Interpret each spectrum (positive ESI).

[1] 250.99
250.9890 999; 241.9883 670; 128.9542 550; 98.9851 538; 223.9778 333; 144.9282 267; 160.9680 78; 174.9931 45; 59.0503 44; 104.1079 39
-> Likely inorganic or metal-containing ion. (p = 0.80). Retention 17.2 min.

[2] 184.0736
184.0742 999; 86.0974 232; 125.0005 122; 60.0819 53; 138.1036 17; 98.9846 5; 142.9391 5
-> Small ions: 86.0974 C5H12N+. Formula: undetermined. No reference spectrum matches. Retention 17.2 min.

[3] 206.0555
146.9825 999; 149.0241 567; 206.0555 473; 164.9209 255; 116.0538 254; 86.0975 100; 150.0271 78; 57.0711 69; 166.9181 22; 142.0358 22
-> Formula: undetermined. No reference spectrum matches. Retention 17.2 min.

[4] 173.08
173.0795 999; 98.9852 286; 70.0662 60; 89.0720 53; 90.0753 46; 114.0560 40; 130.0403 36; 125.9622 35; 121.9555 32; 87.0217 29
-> Small ions: 114.0560 C5H8NO2+. Formula: undetermined. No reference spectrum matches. Retention 17.2 min.

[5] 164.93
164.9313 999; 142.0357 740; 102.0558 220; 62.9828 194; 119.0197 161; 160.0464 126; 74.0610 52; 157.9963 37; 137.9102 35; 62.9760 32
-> Formula: undetermined. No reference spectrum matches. Retention 17.3 min.

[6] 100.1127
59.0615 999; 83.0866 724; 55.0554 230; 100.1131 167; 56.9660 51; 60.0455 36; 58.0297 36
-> Small ions: 83.0866 C6H11+. Formula: undetermined. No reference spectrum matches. Retention 17.3 min.

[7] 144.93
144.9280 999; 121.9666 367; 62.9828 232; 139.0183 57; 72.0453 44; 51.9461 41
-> Likely inorganic or metal-containing ion. This scan alone may not settle the call. (p = 0.78). Retention 17.3 min.

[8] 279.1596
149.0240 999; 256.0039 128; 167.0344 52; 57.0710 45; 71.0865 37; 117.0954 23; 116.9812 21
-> Formula: undetermined. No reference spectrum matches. Retention 17.3 min.

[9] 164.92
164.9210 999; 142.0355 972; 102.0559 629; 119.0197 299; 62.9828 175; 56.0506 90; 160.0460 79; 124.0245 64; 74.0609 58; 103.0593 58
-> Formula: undetermined. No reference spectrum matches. Retention 17.3 min.

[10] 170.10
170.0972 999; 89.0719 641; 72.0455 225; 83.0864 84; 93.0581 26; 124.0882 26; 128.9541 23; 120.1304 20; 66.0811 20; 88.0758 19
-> Small ions: 83.0864 C6H11+. Formula: undetermined. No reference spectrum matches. Retention 17.3 min.

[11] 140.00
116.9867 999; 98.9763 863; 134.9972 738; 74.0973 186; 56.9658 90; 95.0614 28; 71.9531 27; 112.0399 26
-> Likely inorganic or metal-containing ion. (p = 0.80). Retention 17.4 min.

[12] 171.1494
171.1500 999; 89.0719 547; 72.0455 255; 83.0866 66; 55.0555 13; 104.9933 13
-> Small ions: 89.0719 C3H9N2O+, 83.0866 C6H11+, 72.0455 C3H6NO+. Formula: undetermined. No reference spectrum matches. Retention 17.4 min.

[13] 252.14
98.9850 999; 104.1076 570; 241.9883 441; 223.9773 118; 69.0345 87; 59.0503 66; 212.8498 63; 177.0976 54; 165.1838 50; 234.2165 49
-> Small ions: 104.1076 C5H14NO+, 69.0345 C4H5O+. Possible markers: 104.1076 (choline). Formula: undetermined. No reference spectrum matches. Retention 17.4 min.

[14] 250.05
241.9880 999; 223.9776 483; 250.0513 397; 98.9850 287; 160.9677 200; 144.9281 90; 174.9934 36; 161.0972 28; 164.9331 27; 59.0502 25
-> Likely inorganic or metal-containing ion. (p = 0.80). Retention 17.5 min.

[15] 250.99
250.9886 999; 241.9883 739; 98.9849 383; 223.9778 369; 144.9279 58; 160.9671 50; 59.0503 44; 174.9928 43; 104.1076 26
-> Likely inorganic or metal-containing ion. (p = 0.80). Retention 17.5 min.

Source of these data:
Species: Caulobacter_sp
Mass spectrometer: Q Exactive
Preparation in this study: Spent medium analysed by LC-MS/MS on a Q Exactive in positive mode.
Strain: URHA0033
Treatment: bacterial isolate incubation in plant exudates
Method: Q Exactive, positive mode, LC-MS/MS
Material: spent medium
Study: Avena isolates exudates uptake
